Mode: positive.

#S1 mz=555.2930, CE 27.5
(555.2925, 100) "precursor"
(159.1163, 4) "C12H15+"
(157.1011, 3) "C12H13+"
(147.1172, 4) "C11H15+"
(145.1014, 21) "C11H13+"
(133.1013, 28) "C10H13+"
(121.1012, 3) "C9H13+"
(119.0855, 15) "C9H11+"
(109.1009, 6) "C8H13+"
(107.0859, 4) "C8H11+"
(105.0702, 4) "C8H9+"
(95.0860, 4) "C7H11+"
(93.0704, 7) "C7H9+"
(91.0546, 3) "C7H7+"
ID: Tentative composition C30H44NaO8+. Estimated probability 0.83.

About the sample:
Study organism: Taxus wallichiana var. chinensis
Acquired on: Q Exactive
Dataset: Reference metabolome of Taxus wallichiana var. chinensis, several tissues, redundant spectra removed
